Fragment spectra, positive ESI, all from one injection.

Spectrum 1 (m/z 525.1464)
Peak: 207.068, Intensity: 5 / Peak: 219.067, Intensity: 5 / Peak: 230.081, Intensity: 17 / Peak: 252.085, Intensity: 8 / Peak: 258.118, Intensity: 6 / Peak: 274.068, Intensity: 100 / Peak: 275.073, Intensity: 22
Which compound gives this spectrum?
[2M+Na]+ of C12H13NO5; best candidate, uncertain: n-carboxyacetyl-d-phenylalanine, O=C(O)CC(=O)NC(Cc1ccccc1)C(=O)O. Likely class: Carboxylic acids and derivatives. Another ion of the same compound would help confirm this. RT 134 s.
Peaks:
  m/z 230.081 C13H12NO3+

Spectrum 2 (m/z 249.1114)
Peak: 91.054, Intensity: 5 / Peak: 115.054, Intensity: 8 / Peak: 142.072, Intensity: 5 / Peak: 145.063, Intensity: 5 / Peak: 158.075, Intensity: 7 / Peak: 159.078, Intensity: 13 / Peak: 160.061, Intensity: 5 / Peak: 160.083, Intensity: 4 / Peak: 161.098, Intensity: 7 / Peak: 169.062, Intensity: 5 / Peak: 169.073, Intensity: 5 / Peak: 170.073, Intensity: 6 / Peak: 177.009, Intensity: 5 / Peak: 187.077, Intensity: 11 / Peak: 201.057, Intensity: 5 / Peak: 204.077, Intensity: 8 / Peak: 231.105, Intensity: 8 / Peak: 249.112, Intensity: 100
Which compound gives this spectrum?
Composition C14H17O4+; not identified further. RT 145 s.

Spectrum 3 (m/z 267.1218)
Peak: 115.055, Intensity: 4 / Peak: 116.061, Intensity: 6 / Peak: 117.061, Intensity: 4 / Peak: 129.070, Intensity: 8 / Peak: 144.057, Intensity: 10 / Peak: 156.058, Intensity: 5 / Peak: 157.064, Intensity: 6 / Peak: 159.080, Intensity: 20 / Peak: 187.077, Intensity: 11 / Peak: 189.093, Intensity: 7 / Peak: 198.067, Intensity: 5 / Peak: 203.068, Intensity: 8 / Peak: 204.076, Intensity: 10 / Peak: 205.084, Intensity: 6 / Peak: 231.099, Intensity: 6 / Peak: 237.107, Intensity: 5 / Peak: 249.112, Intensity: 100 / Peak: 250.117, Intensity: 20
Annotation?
C14H19O5+; most likely C14H18O5 as [M+H]+. No structure assigned. A better scan would help confirm this. RT 146 s.
Peaks:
  m/z 249.112 C14H17O4+ (loss of H2O)
  m/z 159.080 C11H11O+ (loss of C3H8O4)
  m/z 157.064 C11H9O+ (loss of C3H10O4)
  m/z 129.070 C10H9+ (loss of C4H10O5)
  m/z 115.055 C9H7+ (loss of C5H12O5)

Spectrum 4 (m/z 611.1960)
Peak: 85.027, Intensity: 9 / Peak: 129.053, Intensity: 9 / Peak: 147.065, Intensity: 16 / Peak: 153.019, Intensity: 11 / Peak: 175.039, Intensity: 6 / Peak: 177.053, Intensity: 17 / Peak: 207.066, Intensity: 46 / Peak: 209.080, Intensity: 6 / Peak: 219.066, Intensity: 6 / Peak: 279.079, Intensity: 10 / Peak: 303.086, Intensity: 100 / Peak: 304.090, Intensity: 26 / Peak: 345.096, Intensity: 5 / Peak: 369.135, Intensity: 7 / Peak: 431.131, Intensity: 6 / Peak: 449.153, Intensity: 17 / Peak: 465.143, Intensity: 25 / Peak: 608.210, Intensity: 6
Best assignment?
Tentatively Hesperidin, COc1ccc(C2CC(=O)c3c(O)cc(OC4OC(COC5OC(C)C(O)C(O)C5O)C(O)C(O)C4O)cc3O2)cc1O or a related isomer (C28H34O15, [M+H]+). Likely class: Flavonoids. RT 148 s.
Chance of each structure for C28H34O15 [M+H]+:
  Hesperidin, COc1ccc(C2CC(=O)c3c(O)cc(OC4OC(COC5OC(C)C(O)C(O)C5O)C(O)C(O)C4O)cc3O2)cc1O, p=0.63
  Neohesperidin, COc1ccc(C2CC(=O)c3c(O)cc(OC4OC(CO)C(O)C(O)C4OC4OC(C)C(O)C(O)C4O)cc3O2)cc1O, p=0.04
  Clematin, COc1cc(C2CC(=O)c3c(O)cc(OC4OC(COC5OC(C)C(O)C(O)C5O)C(O)C(O)C4O)cc3O2)ccc1O, p=0.04
  something else, p=0.29
Peaks:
  m/z 431.131 C22H23O9+ (loss of C6H12O6)
  m/z 369.135 C21H21O6+
  m/z 345.096 C18H17O7+
  m/z 303.086 C16H15O6+
  m/z 279.079 C21H11O+
  m/z 219.066 C12H11O4+
  m/z 209.080 C11H13O4+
  m/z 207.066 C11H11O4+
  m/z 175.039 C10H7O3+
  m/z 153.019 C7H5O4+
  m/z 147.065 C6H11O4+
  m/z 129.053 C6H9O3+
  m/z 85.027 C4H5O2+

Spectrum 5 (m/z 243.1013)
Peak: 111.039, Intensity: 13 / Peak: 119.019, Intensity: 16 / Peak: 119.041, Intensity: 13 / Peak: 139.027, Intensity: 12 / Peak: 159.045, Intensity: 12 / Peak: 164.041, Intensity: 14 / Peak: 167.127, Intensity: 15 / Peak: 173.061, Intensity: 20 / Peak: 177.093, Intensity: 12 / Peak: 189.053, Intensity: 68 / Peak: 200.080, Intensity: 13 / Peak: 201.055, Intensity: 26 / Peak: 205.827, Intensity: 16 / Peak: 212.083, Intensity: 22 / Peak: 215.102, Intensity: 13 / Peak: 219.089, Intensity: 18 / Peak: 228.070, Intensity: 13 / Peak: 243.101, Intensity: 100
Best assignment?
Composition C15H15O3+; not identified further. RT 151 s.

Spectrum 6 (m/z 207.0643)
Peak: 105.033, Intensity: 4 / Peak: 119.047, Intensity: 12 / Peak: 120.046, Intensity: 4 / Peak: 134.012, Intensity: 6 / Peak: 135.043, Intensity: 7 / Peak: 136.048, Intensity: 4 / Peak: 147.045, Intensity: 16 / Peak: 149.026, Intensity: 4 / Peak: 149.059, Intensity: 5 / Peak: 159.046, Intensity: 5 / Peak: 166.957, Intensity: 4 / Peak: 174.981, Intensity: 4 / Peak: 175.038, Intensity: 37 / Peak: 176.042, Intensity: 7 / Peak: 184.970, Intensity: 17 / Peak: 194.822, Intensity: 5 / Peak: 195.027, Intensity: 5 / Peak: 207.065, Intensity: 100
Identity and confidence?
Composition C11H11O4+; not identified further. RT 152 s.

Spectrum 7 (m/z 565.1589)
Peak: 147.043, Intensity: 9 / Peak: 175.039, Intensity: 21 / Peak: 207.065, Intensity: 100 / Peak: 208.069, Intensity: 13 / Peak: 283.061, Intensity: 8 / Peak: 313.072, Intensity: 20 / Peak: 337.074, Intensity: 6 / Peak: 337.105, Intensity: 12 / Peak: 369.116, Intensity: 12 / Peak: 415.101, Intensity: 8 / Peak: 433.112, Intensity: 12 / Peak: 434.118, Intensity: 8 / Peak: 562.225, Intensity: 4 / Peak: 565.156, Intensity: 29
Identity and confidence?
Composition C26H29O14+; not identified further. A better scan would help confirm this. RT 152 s.
Peaks:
  m/z 565.156 precursor
  m/z 433.112 C21H21O10+ (loss of C5H8O4)
  m/z 415.101 C21H19O9+ (loss of C5H10O5)
  m/z 369.116 C17H21O9+ (loss of C9H8O5)
  m/z 337.105 C20H17O5+
  m/z 337.074 C12H17O11+
  m/z 313.072 C17H13O6+
  m/z 283.061 C16H11O5+
  m/z 207.065 C11H11O4+
  m/z 175.039 C10H7O3+
  m/z 147.043 C9H7O2+

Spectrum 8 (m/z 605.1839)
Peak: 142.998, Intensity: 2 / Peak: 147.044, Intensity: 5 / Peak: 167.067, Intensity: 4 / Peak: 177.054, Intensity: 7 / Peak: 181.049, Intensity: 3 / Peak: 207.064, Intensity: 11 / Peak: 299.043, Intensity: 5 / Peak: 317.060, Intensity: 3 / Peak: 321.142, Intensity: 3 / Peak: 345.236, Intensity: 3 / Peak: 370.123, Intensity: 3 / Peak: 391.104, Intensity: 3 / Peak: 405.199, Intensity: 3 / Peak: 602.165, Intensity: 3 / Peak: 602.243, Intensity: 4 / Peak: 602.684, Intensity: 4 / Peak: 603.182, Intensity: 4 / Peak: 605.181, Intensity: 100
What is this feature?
Best ion formula, uncertain: C27H34NaO14+. RT 153 s.
Chance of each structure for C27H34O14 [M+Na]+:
  COc1cc(C(OC(=O)C=Cc2cc(OC)c(O)c(OC)c2)C(O)CO)ccc1OC1OC(CO)C(O)C(O)C1O, p=0.15
  something else, p=0.85
Peaks:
  m/z 605.181 precursor
  m/z 207.064 C11H11O4+
  m/z 181.049 C9H9O4+
  m/z 177.054 C10H9O3+
  m/z 167.067 C7H12NaO3+
  m/z 147.044 C9H7O2+
  m/z 142.998 C5H3O5+

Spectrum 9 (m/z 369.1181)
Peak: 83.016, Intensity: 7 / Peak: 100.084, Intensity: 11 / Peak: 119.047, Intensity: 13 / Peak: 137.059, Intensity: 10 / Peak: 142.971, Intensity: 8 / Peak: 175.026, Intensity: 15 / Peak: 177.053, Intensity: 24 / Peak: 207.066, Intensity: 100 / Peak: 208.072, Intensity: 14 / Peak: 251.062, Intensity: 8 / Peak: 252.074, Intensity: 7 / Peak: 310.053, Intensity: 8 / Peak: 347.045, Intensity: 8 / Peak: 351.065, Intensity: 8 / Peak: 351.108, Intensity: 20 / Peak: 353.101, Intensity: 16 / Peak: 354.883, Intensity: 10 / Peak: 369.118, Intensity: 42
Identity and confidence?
Best ion formula, uncertain: C17H21O9+. RT 153 s.
Peaks:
  m/z 369.118 precursor
  m/z 351.108 C17H19O8+ (loss of H2O)
  m/z 207.066 C11H11O4+ (loss of C6H10O5)
  m/z 177.053 C10H9O3+ (loss of C7H12O6)
  m/z 137.059 C8H9O2+

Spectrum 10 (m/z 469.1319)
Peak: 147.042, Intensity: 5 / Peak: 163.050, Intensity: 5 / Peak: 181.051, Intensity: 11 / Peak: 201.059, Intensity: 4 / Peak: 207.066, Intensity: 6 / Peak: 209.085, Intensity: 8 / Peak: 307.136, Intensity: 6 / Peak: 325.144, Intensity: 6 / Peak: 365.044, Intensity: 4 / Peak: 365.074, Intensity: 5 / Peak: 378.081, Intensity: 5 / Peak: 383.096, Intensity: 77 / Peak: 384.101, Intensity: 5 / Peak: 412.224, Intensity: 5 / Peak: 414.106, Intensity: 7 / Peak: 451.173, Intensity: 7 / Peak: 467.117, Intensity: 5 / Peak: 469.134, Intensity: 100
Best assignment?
Best ion formula, uncertain: C19H26NaO12+. A better scan would help confirm this. RT 154 s.
Chance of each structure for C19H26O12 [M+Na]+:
  COc1cc(C(=O)OCC2OC(OC(C)(C)C(=O)O)C(O)C(O)C2O)cc(OC)c1O, p=0.12
  something else, p=0.88
Peaks:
  m/z 469.134 precursor
  m/z 365.074 C13H17O12+ (loss of C6H9Na)
  m/z 365.044 C14H14NaO10+ (loss of C5H12O2)
  m/z 207.066 C11H11O4+
  m/z 201.059 C5H13O8+
  m/z 181.051 C9H9O4+
  m/z 147.042 C7H8NaO2+

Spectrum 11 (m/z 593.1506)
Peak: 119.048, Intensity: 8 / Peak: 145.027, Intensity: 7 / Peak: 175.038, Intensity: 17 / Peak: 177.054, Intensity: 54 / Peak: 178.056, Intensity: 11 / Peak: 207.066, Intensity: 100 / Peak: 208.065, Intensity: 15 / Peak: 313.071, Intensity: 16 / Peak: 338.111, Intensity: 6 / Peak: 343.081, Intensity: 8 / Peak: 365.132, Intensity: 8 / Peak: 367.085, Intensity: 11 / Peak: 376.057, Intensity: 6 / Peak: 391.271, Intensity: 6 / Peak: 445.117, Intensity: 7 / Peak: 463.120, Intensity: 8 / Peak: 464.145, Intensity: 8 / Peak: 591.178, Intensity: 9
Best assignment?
Best ion formula, uncertain: C27H29O15+. RT 154 s.
Peaks:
  m/z 463.120 C22H23O11+ (loss of C5H6O4)
  m/z 367.085 C13H19O12+
  m/z 343.081 C18H15O7+
  m/z 313.071 C17H13O6+
  m/z 207.066 C11H11O4+
  m/z 177.054 C10H9O3+
  m/z 175.038 C10H7O3+
  m/z 145.027 C9H5O2+
  m/z 119.048 C8H7O+

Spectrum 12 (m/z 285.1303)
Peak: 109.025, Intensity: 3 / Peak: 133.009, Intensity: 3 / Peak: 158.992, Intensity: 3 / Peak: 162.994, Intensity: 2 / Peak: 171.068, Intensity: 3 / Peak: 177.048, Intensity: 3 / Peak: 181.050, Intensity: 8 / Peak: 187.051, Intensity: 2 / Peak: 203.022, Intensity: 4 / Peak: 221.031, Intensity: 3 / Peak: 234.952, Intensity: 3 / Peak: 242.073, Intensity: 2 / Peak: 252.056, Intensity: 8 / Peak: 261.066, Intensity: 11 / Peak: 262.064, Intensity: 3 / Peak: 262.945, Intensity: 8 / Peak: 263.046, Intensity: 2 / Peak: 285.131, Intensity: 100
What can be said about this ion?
Best ion formula, uncertain: C14H21O6+. Another ion of the same compound would help confirm this. RT 154 s.

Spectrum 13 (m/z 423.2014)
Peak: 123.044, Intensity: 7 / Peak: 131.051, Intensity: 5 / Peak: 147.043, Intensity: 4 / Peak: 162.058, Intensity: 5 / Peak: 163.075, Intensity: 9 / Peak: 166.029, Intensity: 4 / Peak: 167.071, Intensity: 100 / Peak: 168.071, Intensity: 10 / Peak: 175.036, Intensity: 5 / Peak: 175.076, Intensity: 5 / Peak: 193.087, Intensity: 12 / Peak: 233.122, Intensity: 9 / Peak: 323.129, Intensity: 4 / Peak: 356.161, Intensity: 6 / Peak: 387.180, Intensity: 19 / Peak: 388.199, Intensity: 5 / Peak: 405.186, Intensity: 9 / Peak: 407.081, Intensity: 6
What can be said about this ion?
C22H31O8+; most likely C22H30O8 as [M+H]+. No structure assigned. RT 155 s.
Chance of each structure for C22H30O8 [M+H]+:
  5,5'-Dimethoxysecoisolariciresinol, COc1cc(CC(CO)C(CO)Cc2cc(OC)c(O)c(OC)c2)cc(OC)c1O, p=0.44
  something else, p=0.56
Peaks:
  m/z 387.180 C22H27O6+ (loss of 2 H2O)
  m/z 323.129 C20H19O4+ (loss of C2H12O4)
  m/z 175.076 C11H11O2+
  m/z 167.071 C9H11O3+
  m/z 163.075 C10H11O2+
  m/z 147.043 C9H7O2+
  m/z 123.044 C7H7O2+

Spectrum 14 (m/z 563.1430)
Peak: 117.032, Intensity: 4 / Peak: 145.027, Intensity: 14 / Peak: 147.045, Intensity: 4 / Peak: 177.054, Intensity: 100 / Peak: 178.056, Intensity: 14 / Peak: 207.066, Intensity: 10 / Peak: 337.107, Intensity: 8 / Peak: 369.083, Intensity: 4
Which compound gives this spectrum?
Best ion formula, uncertain: C26H27O14+. RT 156 s.
Chance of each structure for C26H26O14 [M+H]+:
  COc1cc(C=CC(=O)OC(C(=O)O)C(O)C(OC(=O)C=Cc2ccc(O)c(OC)c2)C(O)C(=O)O)ccc1O, p=0.26
  COc1cc(C=CC(=O)OC(C(=O)O)C(O)C(O)C(OC(=O)C=Cc2ccc(O)c(OC)c2)C(=O)O)ccc1O (in silico), p=0.09
  something else, p=0.65
Peaks:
  m/z 369.083 C16H17O10+ (loss of C10H10O4)
  m/z 337.107 C20H17O5+
  m/z 207.066 C11H11O4+
  m/z 177.054 C10H9O3+
  m/z 147.045 C9H7O2+
  m/z 145.027 C9H5O2+
  m/z 117.032 C8H5O+

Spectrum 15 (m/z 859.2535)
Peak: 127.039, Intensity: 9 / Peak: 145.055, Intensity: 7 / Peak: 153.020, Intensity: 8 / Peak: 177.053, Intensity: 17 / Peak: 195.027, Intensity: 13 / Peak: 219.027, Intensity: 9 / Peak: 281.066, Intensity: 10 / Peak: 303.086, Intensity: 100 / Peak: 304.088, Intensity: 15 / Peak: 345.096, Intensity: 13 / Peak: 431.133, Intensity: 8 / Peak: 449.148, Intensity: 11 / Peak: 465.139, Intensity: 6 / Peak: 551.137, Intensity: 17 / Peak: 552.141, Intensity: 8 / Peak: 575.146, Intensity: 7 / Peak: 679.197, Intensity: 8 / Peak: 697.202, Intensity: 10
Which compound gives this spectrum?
C37H47O23+; most likely C37H46O23 as [M+H]+. No structure assigned. Likely class: Flavonoids. RT 158 s.
Peaks:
  m/z 575.146 C20H31O19+
  m/z 551.137 C25H27O14+
  m/z 465.139 C22H25O11+
  m/z 449.148 C15H29O15+
  m/z 431.133 C22H23O9+
  m/z 345.096 C18H17O7+
  m/z 303.086 C16H15O6+
  m/z 281.066 C13H13O7+
  m/z 219.027 C11H7O5+
  m/z 195.027 C9H7O5+
  m/z 177.053 C10H9O3+
  m/z 127.039 C6H7O3+

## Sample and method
Sample origin: Citrus sinensis
MS platform: maXis 4G
Preparation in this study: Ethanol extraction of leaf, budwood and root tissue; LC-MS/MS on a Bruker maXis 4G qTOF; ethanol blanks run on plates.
Health: Survivor
Extract: ethanol
Disease rating: 1
Strain: Parson Brown scion
Setting: orchard grove
Material: Budwood
Genotype: rootstock Sour Orange
Project: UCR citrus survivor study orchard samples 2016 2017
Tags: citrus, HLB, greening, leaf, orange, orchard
